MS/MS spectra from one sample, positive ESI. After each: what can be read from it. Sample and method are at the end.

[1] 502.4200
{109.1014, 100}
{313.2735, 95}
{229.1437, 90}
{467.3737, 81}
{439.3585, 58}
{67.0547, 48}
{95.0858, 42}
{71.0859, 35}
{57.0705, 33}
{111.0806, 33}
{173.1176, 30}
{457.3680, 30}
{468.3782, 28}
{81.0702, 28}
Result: Small ions: 109.1014 C8H13+, 95.0858 C7H11+, 81.0702 C6H9+, 71.0859 C5H11+, 67.0547 C5H7+, 57.0705 C4H9+. Formula: undetermined. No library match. Retention 5.6 min.

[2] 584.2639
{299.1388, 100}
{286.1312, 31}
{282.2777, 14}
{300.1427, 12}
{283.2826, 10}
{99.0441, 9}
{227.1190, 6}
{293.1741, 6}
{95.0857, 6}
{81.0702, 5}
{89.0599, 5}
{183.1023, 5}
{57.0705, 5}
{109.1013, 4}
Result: Small ions: 95.0857 C7H11+, 89.0599 C4H9O2+, 81.0702 C6H9+. Formula: undetermined. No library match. Retention 5.6 min.

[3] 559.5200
{559.5181, 100} <C34H68N2NaO2+ (precursor)>
{81.0702, 11} <C6H9+>
{71.0859, 8} <C5H11+>
{95.0856, 8} <C7H11+>
{57.0704, 7} <C4H9+>
{109.1015, 7} <C8H13+>
{195.1021, 6}
{95.0495, 5} <C6H7O+>
{167.1072, 5} <C10H15O2+>
{107.0857, 5} <C8H11+>
{85.1013, 5} <C6H13+>
{67.0546, 5} <C5H7+>
{89.0601, 4}
{69.0704, 4} <C5H9+>
Result: Ion formula probably C34H68N2NaO2+. This ion alone may not settle the call. Retention 5.6 min.

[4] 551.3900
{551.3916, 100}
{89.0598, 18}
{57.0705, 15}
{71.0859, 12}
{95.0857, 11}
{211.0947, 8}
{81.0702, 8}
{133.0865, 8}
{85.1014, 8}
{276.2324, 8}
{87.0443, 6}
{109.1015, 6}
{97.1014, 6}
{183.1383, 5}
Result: Small ions: 133.0865 C6H13O3+, 109.1015 C8H13+, 97.1014 C7H13+, 95.0857 C7H11+, 89.0598 C4H9O2+, 87.0443 C4H7O2+, 85.1014 C6H13+, 81.0702 C6H9+, 71.0859 C5H11+, 57.0705 C4H9+. Often a marker: 133.0865 (polyethylene glycol unit), 89.0598 (polyethylene glycol unit); isomers are possible. Formula candidates: C27H55N2O9+ (95% of fragment height). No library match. Retention 5.6 min.

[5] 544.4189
{207.1017, 100} <C12H15O3+>
{225.1129, 76} <C12H17O4+>
{95.0857, 42} <C7H11+>
{95.0494, 40} <C6H7O+>
{509.3838, 40} <C30H53O6+ (loss of H2O + NH3)>
{165.0911, 39} <C10H13O2+>
{99.0442, 36} <C5H7O2+>
{81.0702, 36} <C6H9+>
{71.0859, 33} <C5H11+>
{57.0705, 31} <C4H9+>
{179.1069, 28} <C11H15O2+>
{109.1014, 28} <C8H13+>
{97.1013, 27} <C7H13+>
{123.0808, 27} <C8H11O+>
Result: Likely formula C30H54O7 ([M+NH4]+, ion C30H58NO7+). Retention 5.6 min.

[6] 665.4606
{87.0442, 100} <C4H7O2+>
{59.0497, 69} <C3H7O+>
{89.0598, 37}
{665.4609, 33} <C36H66NaO9+ (precursor)>
{57.0705, 24} <C4H9+>
{185.1541, 23} <C11H21O2+>
{71.0859, 22} <C5H11+>
{133.0858, 19}
{117.0908, 19} <C6H13O2+>
{81.0701, 18} <C6H9+>
{85.1014, 11} <C6H13+>
{95.0859, 11} <C7H11+>
{83.0859, 10} <C6H11+>
{97.1014, 6} <C7H13+>
Result: Ion formula probably C36H66NaO9+. Retention 5.6 min.

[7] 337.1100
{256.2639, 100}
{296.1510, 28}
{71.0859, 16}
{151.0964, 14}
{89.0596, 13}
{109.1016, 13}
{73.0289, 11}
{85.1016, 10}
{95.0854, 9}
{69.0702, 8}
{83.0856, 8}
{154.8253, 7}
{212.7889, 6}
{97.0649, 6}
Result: Small ions: 109.1016 C8H13+, 95.0854 C7H11+, 89.0596 C4H9O2+, 85.1016 C6H13+, 83.0856 C6H11+, 73.0289 C3H5O2+, 71.0859 C5H11+, 69.0702 C5H9+. Formula: undetermined. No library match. Retention 5.6 min.

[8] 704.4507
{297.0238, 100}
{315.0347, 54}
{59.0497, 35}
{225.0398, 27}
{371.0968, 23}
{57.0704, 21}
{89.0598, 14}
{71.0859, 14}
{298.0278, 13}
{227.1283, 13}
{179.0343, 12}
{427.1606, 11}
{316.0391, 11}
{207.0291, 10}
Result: Small ions: 89.0598 C4H9O2+, 71.0859 C5H11+, 59.0497 C3H7O+, 57.0704 C4H9+. Formula candidates: C36H67NO10P+ (100% of fragment height). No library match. Retention 5.6 min.

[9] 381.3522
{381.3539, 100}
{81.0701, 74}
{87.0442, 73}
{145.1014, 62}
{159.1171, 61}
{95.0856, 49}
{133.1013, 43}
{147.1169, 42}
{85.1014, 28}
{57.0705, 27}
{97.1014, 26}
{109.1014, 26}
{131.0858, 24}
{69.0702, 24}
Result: Small ions: 159.1171 C12H15+, 147.1169 C11H15+, 145.1014 C11H13+, 133.1013 C10H13+, 131.0858 C10H11+, 109.1014 C8H13+, 97.1014 C7H13+, 95.0856 C7H11+, 87.0442 C4H7O2+, 85.1014 C6H13+, 81.0701 C6H9+, 69.0702 C5H9+, 57.0705 C4H9+. Formula: undetermined. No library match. Retention 5.7 min.

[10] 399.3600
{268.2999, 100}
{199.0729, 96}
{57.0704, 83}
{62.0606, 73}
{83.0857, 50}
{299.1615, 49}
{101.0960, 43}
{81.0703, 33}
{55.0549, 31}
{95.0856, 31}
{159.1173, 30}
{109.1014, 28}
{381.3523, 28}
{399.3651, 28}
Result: Small ions: 159.1173 C12H15+, 109.1014 C8H13+, 95.0856 C7H11+, 83.0857 C6H11+, 81.0703 C6H9+, 62.0606 C2H8NO+, 57.0704 C4H9+, 55.0549 C4H7+. Formula: undetermined. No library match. Retention 5.7 min.

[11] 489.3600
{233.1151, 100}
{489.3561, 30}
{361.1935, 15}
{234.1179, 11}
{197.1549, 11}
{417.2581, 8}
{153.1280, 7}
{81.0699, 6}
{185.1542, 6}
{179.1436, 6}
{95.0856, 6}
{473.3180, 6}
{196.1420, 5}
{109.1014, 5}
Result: Small ions: 153.1280 C10H17O+, 95.0856 C7H11+, 81.0699 C6H9+. Formula: undetermined. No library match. Retention 5.7 min.

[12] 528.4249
{209.1174, 100} <C12H17O3+>
{81.0702, 78} <C6H9+>
{89.0599, 60}
{83.0495, 55} <C5H7O+>
{191.1067, 50} <C12H15O2+>
{133.0861, 34}
{127.0755, 33} <C7H11O2+>
{57.0705, 31} <C4H9+>
{101.0600, 30} <C5H9O2+>
{167.1067, 26} <C10H15O2+>
{227.1282, 25} <C12H19O4+>
{71.0860, 24} <C5H11+>
{99.0442, 24} <C5H7O2+>
{129.0550, 22} <C6H9O3+>
Result: Likely formula C30H54O6 ([M+NH4]+, ion C30H58NO6+). Retention 5.7 min.

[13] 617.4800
{617.4787, 100} <C36H66NaO6+ (precursor)>
{319.2248, 64} <C18H32NaO3+>
{89.0599, 48}
{71.0858, 37} <C5H11+>
{81.0701, 34} <C6H9+>
{95.0859, 34} <C7H11+>
{109.1014, 31} <C8H13+>
{57.0704, 31} <C4H9+>
{59.0496, 30} <C3H7O+>
{85.1014, 25} <C6H13+>
{133.0862, 25}
{87.0442, 23} <C4H7O2+>
{83.0858, 22} <C6H11+>
{107.0855, 20} <C8H11+>
Result: Ion formula probably C36H66NaO6+. Retention 5.7 min.

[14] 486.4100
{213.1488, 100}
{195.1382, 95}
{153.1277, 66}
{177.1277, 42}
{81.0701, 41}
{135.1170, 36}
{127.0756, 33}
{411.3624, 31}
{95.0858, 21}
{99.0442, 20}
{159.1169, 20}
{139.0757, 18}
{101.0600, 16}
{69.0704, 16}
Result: Small ions: 159.1169 C12H15+, 135.1170 C10H15+, 101.0600 C5H9O2+, 95.0858 C7H11+, 81.0701 C6H9+, 69.0704 C5H9+. Formula: undetermined. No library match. Retention 5.7 min.

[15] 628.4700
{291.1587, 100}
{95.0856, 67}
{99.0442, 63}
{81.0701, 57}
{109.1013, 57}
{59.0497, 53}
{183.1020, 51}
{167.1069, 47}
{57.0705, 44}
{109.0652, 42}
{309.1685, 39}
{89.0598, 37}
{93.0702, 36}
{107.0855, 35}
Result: Small ions: 109.1013 C8H13+, 109.0652 C7H9O+, 107.0855 C8H11+, 95.0856 C7H11+, 93.0702 C7H9+, 89.0598 C4H9O2+, 81.0701 C6H9+, 59.0497 C3H7O+, 57.0705 C4H9+. Often a marker: 89.0598 (polyethylene glycol unit); isomers are possible. Formula: undetermined. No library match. Retention 5.7 min.

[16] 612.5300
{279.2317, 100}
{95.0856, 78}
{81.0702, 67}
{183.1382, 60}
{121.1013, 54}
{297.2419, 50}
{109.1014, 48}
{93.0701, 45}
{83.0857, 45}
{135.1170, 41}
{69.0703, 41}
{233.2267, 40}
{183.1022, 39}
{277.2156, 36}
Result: Small ions: 135.1170 C10H15+, 121.1013 C9H13+, 109.1014 C8H13+, 95.0856 C7H11+, 93.0701 C7H9+, 83.0857 C6H11+, 81.0702 C6H9+, 69.0703 C5H9+. Formula: undetermined. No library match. Retention 5.7 min.

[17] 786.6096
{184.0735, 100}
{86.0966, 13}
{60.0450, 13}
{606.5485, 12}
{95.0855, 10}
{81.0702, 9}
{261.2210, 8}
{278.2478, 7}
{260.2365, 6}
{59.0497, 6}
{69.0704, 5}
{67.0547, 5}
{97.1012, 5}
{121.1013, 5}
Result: Precursor loses C6H12O6 to 606.5485. Small ions: 121.1013 C9H13+, 97.1012 C7H13+, 95.0855 C7H11+, 86.0966 C5H12N+, 81.0702 C6H9+, 69.0704 C5H9+, 67.0547 C5H7+, 60.0450 C2H6NO+, 59.0497 C3H7O+. Formula: undetermined. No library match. Retention 5.7 min.

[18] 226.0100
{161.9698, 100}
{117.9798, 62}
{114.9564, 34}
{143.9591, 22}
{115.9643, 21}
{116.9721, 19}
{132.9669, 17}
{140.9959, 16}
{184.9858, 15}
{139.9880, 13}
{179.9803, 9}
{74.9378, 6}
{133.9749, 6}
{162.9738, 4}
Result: Reads as inorganic or metal-containing ion. Retention 5.7 min.

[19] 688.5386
{264.2686, 100} <C18H34N+>
{236.2377, 81} <C16H30N+>
{490.4619, 25} <C32H60NO2+>
{101.0598, 20} <C5H9O2+>
{95.0856, 18} <C7H11+>
{81.0702, 17} <C6H9+>
{265.2721, 15}
{59.0497, 15} <C3H7O+>
{57.0704, 15} <C4H9+>
{508.4706, 15} <C32H62NO3+>
{125.0961, 13} <C8H13O+>
{83.0857, 13} <C6H11+>
{89.0597, 13}
{227.1286, 12} <C12H19O4+>
Result: Likely the lipid HexCer 32:1;O3 (C38H73NO9, [M+H]+). Retention 5.7 min.

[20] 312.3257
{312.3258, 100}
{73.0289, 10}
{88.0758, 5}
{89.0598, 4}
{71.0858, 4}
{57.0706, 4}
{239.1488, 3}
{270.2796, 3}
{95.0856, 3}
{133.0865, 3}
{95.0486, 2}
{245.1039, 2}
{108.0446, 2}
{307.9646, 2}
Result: Ion formula probably C20H42NO+. This scan alone may not settle the call. Retention 5.7 min.

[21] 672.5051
{227.1282, 100} <C12H19O4+>
{109.1014, 50} <C8H13+>
{189.1125, 46} <C9H17O4+>
{125.0964, 43} <C8H13O+>
{97.1014, 41} <C7H13+>
{399.2383, 40} <C21H35O7+>
{81.0701, 27} <C6H9+>
{467.3728, 26} <C28H51O5+>
{87.0442, 25} <C4H7O2+>
{67.0547, 23} <C5H7+>
{83.0858, 22} <C6H11+>
{57.0704, 22} <C4H9+>
{95.0857, 20} <C7H11+>
{483.3663, 19} <C28H51O6+>
Result: Ion formula probably C37H70NO9+. Retention 5.7 min.

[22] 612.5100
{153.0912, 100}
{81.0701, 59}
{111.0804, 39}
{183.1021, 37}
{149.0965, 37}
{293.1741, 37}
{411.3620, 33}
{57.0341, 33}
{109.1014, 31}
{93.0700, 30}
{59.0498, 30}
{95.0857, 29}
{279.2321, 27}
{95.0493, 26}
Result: Small ions: 149.0965 C10H13O+, 109.1014 C8H13+, 95.0857 C7H11+, 93.0700 C7H9+, 81.0701 C6H9+, 59.0498 C3H7O+, 57.0341 C3H5O+. Formula: undetermined. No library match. Retention 5.8 min.

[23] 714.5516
{262.2529, 100} <C18H32N+>
{250.2529, 16} <C17H32N+>
{263.2562, 15}
{516.4768, 10} <C34H62NO2+>
{59.0497, 8} <C3H7O+>
{81.0701, 6} <C6H9+>
{272.2575, 6} <C16H34NO2+>
{95.0858, 3}
{517.4828, 3}
{534.4884, 3}
{87.0444, 3}
{107.0856, 3}
{57.0704, 3}
{71.0860, 3}
Result: Likely the lipid HexCer 34:2;O3 (C40H75NO9, [M+H]+). Retention 5.8 min.

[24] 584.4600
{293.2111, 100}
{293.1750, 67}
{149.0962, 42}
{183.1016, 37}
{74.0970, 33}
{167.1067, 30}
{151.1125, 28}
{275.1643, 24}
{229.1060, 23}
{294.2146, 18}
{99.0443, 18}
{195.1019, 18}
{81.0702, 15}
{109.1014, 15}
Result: Small ions: 151.1125 C10H15O+, 109.1014 C8H13+, 99.0443 C5H7O2+, 81.0702 C6H9+, 74.0970 C4H12N+. Formula: undetermined. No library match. Retention 5.8 min.

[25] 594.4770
{397.3835, 100} <C29H49+>
{147.1170, 45} <C11H15+>
{398.3863, 42}
{95.0857, 33} <C7H11+>
{135.1170, 31} <C10H15+>
{109.1013, 29} <C8H13+>
{81.0700, 29} <C6H9+>
{161.1328, 28} <C12H17+>
{57.0706, 25} <C4H9+>
{310.3094, 24} <C20H40NO+>
{121.1013, 24} <C9H13+>
{71.0860, 22} <C5H11+>
{157.1225, 21} <C9H17O2+>
{175.1482, 19} <C13H19+>
Result: Composition C35H64NO6+; not identified further. This scan alone may not settle the call. Retention 5.8 min.

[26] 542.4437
{158.0815, 100} <C7H12NO3+>
{60.0449, 90}
{140.0707, 83}
{542.4417, 72} <C31H60NO6+ (precursor)>
{176.0919, 35} <C7H14NO4+>
{111.0806, 28} <C7H11O+>
{97.0650, 23} <C6H9O+>
{524.4295, 21} <C31H58NO5+ (loss of H2O)>
{141.0548, 20} <C7H9O3+>
{81.0702, 20} <C6H9+>
{81.0337, 18} <C5H5O+>
{95.0493, 18} <C6H7O+>
{128.0705, 14}
{209.1177, 12} <C12H17O3+>
Result: Ion formula probably C31H60NO6+. This scan alone may not settle the call. Retention 5.8 min.

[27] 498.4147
{99.0442, 100} <C5H7O2+>
{211.1330, 78} <C12H19O3+>
{193.1225, 73} <C12H17O2+>
{133.1013, 63} <C10H13+>
{175.1120, 51} <C12H15O+>
{101.0599, 44} <C5H9O2+>
{179.1070, 44} <C11H15O2+>
{119.0857, 42} <C9H11+>
{81.0702, 41} <C6H9+>
{113.0598, 33} <C6H9O2+>
{85.0650, 28} <C5H9O+>
{95.0857, 27} <C7H11+>
{87.0443, 26} <C4H7O2+>
{137.0961, 23} <C9H13O+>
Result: Ion formula probably C29H56NO5+. This ion alone may not settle the call. Retention 5.8 min.

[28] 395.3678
{395.3698, 100} <C29H47+ (precursor)>
{159.1173, 69} <C12H15+>
{145.1014, 62} <C11H13+>
{81.0702, 59} <C6H9+>
{71.0860, 47} <C5H11+>
{57.0704, 47} <C4H9+>
{89.0598, 45}
{85.1015, 44} <C6H13+>
{147.1169, 42} <C11H15+>
{133.1013, 41} <C10H13+>
{95.0858, 39} <C7H11+>
{195.1231, 34}
{109.1015, 33} <C8H13+>
{107.0856, 31} <C8H11+>
Result: Likely formula C29H50O2 ([M+H-2H2O]+, ion C29H47+). Retention 5.8 min.

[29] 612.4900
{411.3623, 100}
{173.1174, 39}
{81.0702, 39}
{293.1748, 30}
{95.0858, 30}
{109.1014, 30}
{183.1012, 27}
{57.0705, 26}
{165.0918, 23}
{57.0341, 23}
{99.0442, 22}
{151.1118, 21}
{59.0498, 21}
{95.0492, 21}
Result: Small ions: 109.1014 C8H13+, 95.0858 C7H11+, 81.0702 C6H9+, 59.0498 C3H7O+, 57.0705 C4H9+, 57.0341 C3H5O+. Formula: undetermined. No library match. Retention 5.8 min.

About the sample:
Species: Homo sapiens
Mass spectrometer: Q Exactive
Study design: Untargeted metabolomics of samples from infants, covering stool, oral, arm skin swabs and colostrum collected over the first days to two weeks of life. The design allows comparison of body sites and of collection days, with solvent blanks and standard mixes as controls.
This injection: extract: ethanol-water (9:1); time: day 4; material: feces; method: C18 reverse phase, positive ESI, Q Exactive
Keywords: SEED, untargeted metabolomics, fecal
Repository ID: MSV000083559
